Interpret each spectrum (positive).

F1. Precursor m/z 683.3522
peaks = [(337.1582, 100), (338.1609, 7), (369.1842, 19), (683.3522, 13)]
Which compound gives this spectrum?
Candidate ion formulas, none certain: C37H51N2O10+, score 0.13. Eluted at 5.5 min.

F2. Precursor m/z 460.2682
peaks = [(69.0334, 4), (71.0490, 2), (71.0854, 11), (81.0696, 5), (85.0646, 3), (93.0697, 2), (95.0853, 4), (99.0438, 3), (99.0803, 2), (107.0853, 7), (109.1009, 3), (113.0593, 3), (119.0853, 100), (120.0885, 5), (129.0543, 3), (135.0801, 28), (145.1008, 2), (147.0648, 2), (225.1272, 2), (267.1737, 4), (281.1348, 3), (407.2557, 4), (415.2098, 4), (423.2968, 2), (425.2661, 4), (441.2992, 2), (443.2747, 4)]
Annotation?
The ion is C26H38NO6+. This scan alone may not settle the call. Eluted at 5.5 min.
Peaks: 69.0334 C4H5O+ | 71.0854 C5H11+ | 81.0696 C6H9+ | 95.0853 C7H11+ | 107.0853 C8H11+ | 119.0853 C9H11+ | 135.0801 C9H11O+ | 267.1737 C19H23O+ | 415.2098 C24H31O6+ loss of C2H7N

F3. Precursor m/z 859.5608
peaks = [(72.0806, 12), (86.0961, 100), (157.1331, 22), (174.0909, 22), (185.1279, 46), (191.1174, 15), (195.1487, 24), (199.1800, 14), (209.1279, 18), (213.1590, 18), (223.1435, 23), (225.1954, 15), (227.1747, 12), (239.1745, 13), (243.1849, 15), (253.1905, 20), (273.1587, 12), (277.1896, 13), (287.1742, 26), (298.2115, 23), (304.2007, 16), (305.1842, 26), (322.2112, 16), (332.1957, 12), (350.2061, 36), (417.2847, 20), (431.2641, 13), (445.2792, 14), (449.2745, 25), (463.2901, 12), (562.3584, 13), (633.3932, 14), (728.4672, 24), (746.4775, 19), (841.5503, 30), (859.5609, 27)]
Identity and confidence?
Precursor loses H2O to 841.5503. Low-mass fragments fit 157.1331 C8H17N2O+, 86.0961 C5H12N+, 72.0806 C4H10N+. Possible markers: 86.0961 (leucine or isoleucine immonium). Eluted at 5.6 min.

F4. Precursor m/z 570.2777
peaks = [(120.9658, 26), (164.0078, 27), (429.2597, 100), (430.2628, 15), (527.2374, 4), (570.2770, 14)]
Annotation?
[M+Na]+ of C26H46NO9P, probably AKML D, CC1CCCC=CCCCCCCCCC(O)C(O)C2OC2C(OP(=O)(O)OCCN)CC=CC(=O)O1. Eluted at 5.5 min.
Peaks: 164.0078 C2H8NNaO4P+ | 429.2597 C24H38NaO5+ | 527.2374 C24H41NaO9P+ loss of C2H5N | 570.2770 C26H46NNaO9P+ precursor
Ranked candidates for C26H46NO9P [M+Na]+: 73% AKML D, CC1CCCC=CCCCCCCCCC(O)C(O)C2OC2C(OP(=O)(O)OCCN)CC=CC(=O)O1 | 27% something else

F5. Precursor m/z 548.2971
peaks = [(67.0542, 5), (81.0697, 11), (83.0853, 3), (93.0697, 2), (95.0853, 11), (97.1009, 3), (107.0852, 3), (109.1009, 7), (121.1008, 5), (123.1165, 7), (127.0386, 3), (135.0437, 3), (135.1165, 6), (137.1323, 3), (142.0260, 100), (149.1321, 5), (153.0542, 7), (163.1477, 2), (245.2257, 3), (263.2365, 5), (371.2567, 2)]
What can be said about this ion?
Tentatively AKML D, CC1CCCC=CCCCCCCCCC(O)C(O)C2OC2C(OP(=O)(O)OCCN)CC=CC(=O)O1 (C26H46NO9P, [M+H]+). Eluted at 5.5 min.
Peaks: 67.0542 C5H7+ | 81.0697 C6H9+ | 95.0853 C7H11+ | 109.1009 C8H13+ | 121.1008 C9H13+ | 123.1165 C9H15+ | 135.1165 C10H15+ | 142.0260 C2H9NO4P+ | 149.1321 C11H17+ | 153.0542 C8H9O3+ | 263.2365 C18H31O+
Ranked candidates for C26H46NO9P [M+H]+: 67% AKML D, CC1CCCC=CCCCCCCCCC(O)C(O)C2OC2C(OP(=O)(O)OCCN)CC=CC(=O)O1 | 33% something else

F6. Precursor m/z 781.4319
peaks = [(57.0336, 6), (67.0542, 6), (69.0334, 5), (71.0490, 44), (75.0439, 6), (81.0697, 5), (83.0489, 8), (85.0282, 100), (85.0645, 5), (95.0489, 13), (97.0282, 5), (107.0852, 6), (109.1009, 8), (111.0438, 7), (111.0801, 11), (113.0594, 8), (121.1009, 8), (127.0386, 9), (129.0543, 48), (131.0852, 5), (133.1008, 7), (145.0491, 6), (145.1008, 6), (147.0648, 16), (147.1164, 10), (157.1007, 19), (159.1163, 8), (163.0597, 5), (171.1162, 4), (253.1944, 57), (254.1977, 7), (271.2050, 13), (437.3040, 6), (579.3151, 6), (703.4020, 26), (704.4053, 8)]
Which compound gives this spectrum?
Ion C41H65O14+, likely [M+H]+ of C41H64O14; structure open. Likely class: Steroids and steroid derivatives. Eluted at 5.6 min.
Peaks: 57.0336 C3H5O+ | 67.0542 C5H7+ | 69.0334 C4H5O+ | 71.0490 C4H7O+ | 75.0439 C3H7O2+ | 81.0697 C6H9+ | 83.0489 C5H7O+ | 85.0282 C4H5O2+ | 85.0645 C5H9O+ | 95.0489 C6H7O+ | 97.0282 C5H5O2+ | 107.0852 C8H11+ | 109.1009 C8H13+ | 111.0438 C6H7O2+ | 111.0801 C7H11O+ | 113.0594 C6H9O2+ | 121.1009 C9H13+ | 127.0386 C6H7O3+ | 129.0543 C6H9O3+ | 131.0852 C10H11+ | 133.1008 C10H13+ | 145.0491 C6H9O4+ | 145.1008 C11H13+ | 147.0648 C6H11O4+ | 147.1164 C11H15+ | 157.1007 C12H13+ | 159.1163 C12H15+ | 163.0597 C6H11O5+ | 171.1162 C13H15+ | 253.1944 C19H25+ | 271.2050 C19H27O+ | 437.3040 C29H41O3+ | 579.3151 C31H47O10+ | 703.4020 C39H59O11+ loss of C2H6O3

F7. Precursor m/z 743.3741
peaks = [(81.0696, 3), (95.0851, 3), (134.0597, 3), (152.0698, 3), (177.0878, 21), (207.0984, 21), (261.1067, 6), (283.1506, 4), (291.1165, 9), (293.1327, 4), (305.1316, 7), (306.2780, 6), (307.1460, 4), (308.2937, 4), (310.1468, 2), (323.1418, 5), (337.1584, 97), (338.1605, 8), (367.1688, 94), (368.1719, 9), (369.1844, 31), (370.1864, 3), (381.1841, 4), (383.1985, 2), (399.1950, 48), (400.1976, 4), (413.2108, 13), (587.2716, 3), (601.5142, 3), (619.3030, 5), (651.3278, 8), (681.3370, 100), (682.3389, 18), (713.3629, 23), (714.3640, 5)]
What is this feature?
Best ion formula, uncertain: C42H56NaO10+. This scan alone may not settle the call. Eluted at 5.4 min.
Peaks: 177.0878 C9H14NaO2+ | 207.0984 C10H16NaO3+ | 283.1506 C13H24NaO5+ | 291.1165 C23H15+ | 305.1316 C24H17+ | 323.1418 C24H19O+ | 337.1584 C25H21O+ | 367.1688 C26H23O2+ | 369.1844 C26H25O2+ | 381.1841 C27H25O2+ | 399.1950 C27H27O3+ | 413.2108 C28H29O3+ | 619.3030 C40H43O6+ | 681.3370 C40H50NaO8+ loss of C2H6O2 | 713.3629 C41H54NaO9+ loss of CH2O

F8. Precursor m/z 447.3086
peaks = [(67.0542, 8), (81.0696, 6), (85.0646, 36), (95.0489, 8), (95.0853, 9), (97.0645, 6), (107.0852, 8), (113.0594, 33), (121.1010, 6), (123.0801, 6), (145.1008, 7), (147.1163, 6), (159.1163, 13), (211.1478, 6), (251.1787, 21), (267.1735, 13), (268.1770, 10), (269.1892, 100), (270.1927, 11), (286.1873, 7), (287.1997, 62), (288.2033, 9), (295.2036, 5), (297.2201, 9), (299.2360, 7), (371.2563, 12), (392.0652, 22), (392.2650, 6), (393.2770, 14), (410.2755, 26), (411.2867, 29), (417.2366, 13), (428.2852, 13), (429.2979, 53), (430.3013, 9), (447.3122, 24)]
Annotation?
Ion C27H43O5+, likely [M+H]+ of C27H42O5; structure open. Eluted at 5.6 min.
Peaks: 67.0542 C5H7+ | 81.0696 C6H9+ | 85.0646 C5H9O+ | 95.0489 C6H7O+ | 95.0853 C7H11+ | 97.0645 C6H9O+ | 107.0852 C8H11+ | 113.0594 C6H9O2+ | 121.1010 C9H13+ | 123.0801 C8H11O+ | 145.1008 C11H13+ | 147.1163 C11H15+ | 159.1163 C12H15+ | 211.1478 C16H19+ | 269.1892 C19H25O+ | 287.1997 C19H27O2+ | 297.2201 C21H29O+ | 299.2360 C21H31O+ | 371.2563 C24H35O3+ loss of C3H8O2 | 393.2770 C27H37O2+ loss of 3 H2O | 429.2979 C27H41O4+ loss of H2O | 447.3122 C27H43O5+ precursor

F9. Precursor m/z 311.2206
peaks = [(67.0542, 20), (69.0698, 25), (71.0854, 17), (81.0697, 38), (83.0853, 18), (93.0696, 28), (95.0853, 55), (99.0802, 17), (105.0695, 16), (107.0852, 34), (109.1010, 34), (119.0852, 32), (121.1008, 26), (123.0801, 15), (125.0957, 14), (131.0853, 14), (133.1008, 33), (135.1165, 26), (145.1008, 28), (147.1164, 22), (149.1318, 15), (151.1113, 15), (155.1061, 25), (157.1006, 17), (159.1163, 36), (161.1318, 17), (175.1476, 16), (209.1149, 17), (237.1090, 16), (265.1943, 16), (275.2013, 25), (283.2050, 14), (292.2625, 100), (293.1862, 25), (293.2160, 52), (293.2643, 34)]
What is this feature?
The ion is C18H31O4+. Eluted at 5.6 min.
Peaks: 67.0542 C5H7+ | 69.0698 C5H9+ | 71.0854 C5H11+ | 81.0697 C6H9+ | 83.0853 C6H11+ | 93.0696 C7H9+ | 95.0853 C7H11+ | 99.0802 C6H11O+ | 105.0695 C8H9+ | 107.0852 C8H11+ | 109.1010 C8H13+ | 119.0852 C9H11+ | 121.1008 C9H13+ | 123.0801 C8H11O+ | 125.0957 C8H13O+ | 131.0853 C10H11+ | 133.1008 C10H13+ | 135.1165 C10H15+ | 145.1008 C11H13+ | 147.1164 C11H15+ | 149.1318 C11H17+ | 151.1113 C10H15O+ | 155.1061 C9H15O2+ | 157.1006 C12H13+ | 159.1163 C12H15+ | 161.1318 C12H17+ | 175.1476 C13H19+

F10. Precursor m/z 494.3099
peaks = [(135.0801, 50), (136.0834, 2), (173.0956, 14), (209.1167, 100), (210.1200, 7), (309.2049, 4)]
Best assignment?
[M+NH4]+ of C27H40O7, probably CCCCOCCOCC(O)COc1ccc(C(C)(C)c2ccc(OCC(O)CO)cc2)cc1. Likely class: Benzene and substituted derivatives. Eluted at 5.7 min.
Peaks: 135.0801 C9H11O+ | 173.0956 C12H13O+ | 209.1167 C12H17O3+ from *C(C)(C)c1ccc(OCC(O)CO)cc1
Ranked candidates for C27H40O7 [M+NH4]+: 78% CCCCOCCOCC(O)COc1ccc(C(C)(C)c2ccc(OCC(O)CO)cc2)cc1 | 22% something else

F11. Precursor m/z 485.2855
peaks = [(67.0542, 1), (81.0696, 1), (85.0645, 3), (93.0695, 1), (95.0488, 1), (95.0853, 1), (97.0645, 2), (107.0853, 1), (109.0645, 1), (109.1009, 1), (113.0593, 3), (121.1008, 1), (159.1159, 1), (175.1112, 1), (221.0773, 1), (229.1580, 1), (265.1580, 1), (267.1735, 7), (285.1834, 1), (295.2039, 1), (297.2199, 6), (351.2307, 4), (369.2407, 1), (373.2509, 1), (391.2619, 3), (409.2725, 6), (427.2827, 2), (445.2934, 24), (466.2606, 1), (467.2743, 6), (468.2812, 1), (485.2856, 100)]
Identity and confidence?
Ion C27H42NaO6+, likely [M+Na]+ of C27H42O6; structure open. Eluted at 5.6 min.
Peaks: 85.0645 C5H9O+ | 95.0488 C6H7O+ | 97.0645 C6H9O+ | 113.0593 C6H9O2+ | 265.1580 C19H21O+ | 267.1735 C19H23O+ | 295.2039 C21H27O+ | 297.2199 C21H29O+ | 351.2307 C24H31O2+ | 391.2619 C27H35O2+ loss of H7NaO4 | 409.2725 C27H37O3+ loss of H5NaO3 | 427.2827 C27H39O4+ loss of H3NaO2 | 445.2934 C27H41O5+ loss of HNaO | 467.2743 C27H40NaO5+ loss of H2O | 485.2856 C27H42NaO6+ precursor

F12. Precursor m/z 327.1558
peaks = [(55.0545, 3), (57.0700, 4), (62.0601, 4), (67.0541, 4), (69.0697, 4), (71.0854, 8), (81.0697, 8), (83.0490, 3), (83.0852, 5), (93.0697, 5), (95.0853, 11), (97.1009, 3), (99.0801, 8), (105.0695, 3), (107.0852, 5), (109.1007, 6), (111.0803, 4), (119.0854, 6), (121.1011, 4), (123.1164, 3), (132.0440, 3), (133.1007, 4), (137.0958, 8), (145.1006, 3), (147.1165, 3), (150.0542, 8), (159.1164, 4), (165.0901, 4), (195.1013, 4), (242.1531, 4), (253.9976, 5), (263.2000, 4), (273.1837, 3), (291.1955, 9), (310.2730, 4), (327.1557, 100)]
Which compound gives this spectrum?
Ion C18H24NaO4+, likely [M+Na]+ of C18H24O4; structure open. This ion alone may not settle the call. Eluted at 5.4 min.
Peaks: 55.0545 C4H7+ | 57.0700 C4H9+ | 67.0541 C5H7+ | 69.0697 C5H9+ | 71.0854 C5H11+ | 81.0697 C6H9+ | 83.0490 C5H7O+ | 83.0852 C6H11+ | 93.0697 C7H9+ | 95.0853 C7H11+ | 97.1009 C7H13+ | 99.0801 C6H11O+ | 105.0695 C8H9+ | 107.0852 C8H11+ | 109.1007 C8H13+ | 111.0803 C7H11O+ | 119.0854 C9H11+ | 121.1011 C9H13+ | 123.1164 C9H15+ | 133.1007 C10H13+ | 137.0958 C9H13O+ | 145.1006 C11H13+ | 147.1165 C11H15+ | 159.1164 C12H15+ | 165.0901 C10H13O2+ | 195.1013 C11H15O3+ | 327.1557 C18H24NaO4+ precursor

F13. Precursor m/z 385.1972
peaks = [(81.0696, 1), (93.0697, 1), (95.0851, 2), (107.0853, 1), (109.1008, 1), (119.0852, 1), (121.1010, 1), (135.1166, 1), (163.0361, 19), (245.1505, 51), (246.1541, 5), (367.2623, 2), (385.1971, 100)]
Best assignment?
Ion C21H30NaO5+, likely [M+Na]+ of C21H30O5; structure open. Eluted at 5.4 min.
Peaks: 163.0361 C7H8NaO3+ | 245.1505 C14H22NaO2+ | 385.1971 C21H30NaO5+ precursor
Ranked candidates for C21H30O5 [M+Na]+: 6% Talarolutin A, CC1CC(=O)C2=C(O1)OC1(C)CCC3C(C)(C)C(O)CC(=O)C3(C)C1C2 | 4% CC1CC(=O)C2=C(O1)OC1(C)CCC3(O)C(C)(C)CCC(=O)C3(C)C1C2 | 90% something else

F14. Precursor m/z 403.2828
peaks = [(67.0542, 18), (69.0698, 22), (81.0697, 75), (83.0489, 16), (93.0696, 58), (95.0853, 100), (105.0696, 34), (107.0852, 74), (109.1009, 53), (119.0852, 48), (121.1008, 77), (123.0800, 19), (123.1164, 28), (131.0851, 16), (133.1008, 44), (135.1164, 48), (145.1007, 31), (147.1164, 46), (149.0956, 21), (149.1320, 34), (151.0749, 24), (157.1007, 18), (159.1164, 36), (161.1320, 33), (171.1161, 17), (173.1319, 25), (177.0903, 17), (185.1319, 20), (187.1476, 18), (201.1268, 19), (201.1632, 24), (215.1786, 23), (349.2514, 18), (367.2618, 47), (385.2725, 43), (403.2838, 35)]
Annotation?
Tentatively terpestacin, CC1=CCC2(C)C(=O)C(O)=C(C(C)CO)C2CC=C(C)C(O)CCC(C)=CCC1 (C25H38O4, [M+H]+). Eluted at 5.5 min.
Peaks: 67.0542 C5H7+ | 69.0698 C5H9+ | 81.0697 C6H9+ | 83.0489 C5H7O+ | 93.0696 C7H9+ | 95.0853 C7H11+ | 105.0696 C8H9+ | 107.0852 C8H11+ | 109.1009 C8H13+ | 119.0852 C9H11+ | 121.1008 C9H13+ | 123.0800 C8H11O+ | 123.1164 C9H15+ | 131.0851 C10H11+ | 133.1008 C10H13+ | 135.1164 C10H15+ | 145.1007 C11H13+ | 147.1164 C11H15+ | 149.0956 C10H13O+ | 149.1320 C11H17+ | 151.0749 C9H11O2+ | 157.1007 C12H13+ | 159.1164 C12H15+ | 161.1320 C12H17+ | 171.1161 C13H15+ | 173.1319 C13H17+ | 177.0903 C11H13O2+ | 185.1319 C14H17+ | 187.1476 C14H19+ | 201.1268 C14H17O+ | 201.1632 C15H21+ | 215.1786 C16H23+ | 349.2514 C25H33O+ loss of 3 H2O | 367.2618 C25H35O2+ loss of 2 H2O | 385.2725 C25H37O3+ loss of H2O | 403.2838 C25H39O4+ precursor
Ranked candidates for C25H38O4 [M+H]+: 51% terpestacin, CC1=CCC2(C)C(=O)C(O)=C(C(C)CO)C2CC=C(C)C(O)CCC(C)=CCC1 | 49% something else

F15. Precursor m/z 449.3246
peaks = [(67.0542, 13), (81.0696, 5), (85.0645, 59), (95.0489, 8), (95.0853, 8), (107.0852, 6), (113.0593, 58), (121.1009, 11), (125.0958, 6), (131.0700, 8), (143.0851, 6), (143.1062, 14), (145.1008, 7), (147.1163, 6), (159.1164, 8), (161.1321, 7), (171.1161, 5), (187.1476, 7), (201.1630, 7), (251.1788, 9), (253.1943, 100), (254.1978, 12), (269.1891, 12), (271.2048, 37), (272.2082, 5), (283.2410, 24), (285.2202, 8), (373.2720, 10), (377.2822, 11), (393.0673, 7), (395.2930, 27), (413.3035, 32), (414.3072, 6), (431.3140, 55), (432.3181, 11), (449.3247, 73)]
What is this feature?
Best ion formula, uncertain: C27H45O5+. Eluted at 5.7 min.
Peaks: 67.0542 C5H7+ | 81.0696 C6H9+ | 85.0645 C5H9O+ | 95.0489 C6H7O+ | 95.0853 C7H11+ | 107.0852 C8H11+ | 113.0593 C6H9O2+ | 121.1009 C9H13+ | 125.0958 C8H13O+ | 131.0700 C6H11O3+ | 143.0851 C11H11+ | 143.1062 C8H15O2+ | 145.1008 C11H13+ | 147.1163 C11H15+ | 159.1164 C12H15+ | 161.1321 C12H17+ | 171.1161 C13H15+ | 187.1476 C14H19+ | 201.1630 C15H21+ | 271.2048 C19H27O+ | 283.2410 C21H31+ | 285.2202 C20H29O+ | 373.2720 C24H37O3+ loss of C3H8O2 | 377.2822 C27H37O+ loss of H8O4 | 395.2930 C27H39O2+ loss of 3 H2O | 413.3035 C27H41O3+ loss of 2 H2O | 431.3140 C27H43O4+ loss of H2O | 449.3247 C27H45O5+ precursor

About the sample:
Source: Alternaria
Instrument: Q Exactive
Time: 3 weeks
Method: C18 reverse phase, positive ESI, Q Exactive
Extract: ethyl acetate
Material: fungal culture extract
Title: Chemical and Genetic Fungal Diversity
Keywords: LCMS, ALTERNARIA
MassIVE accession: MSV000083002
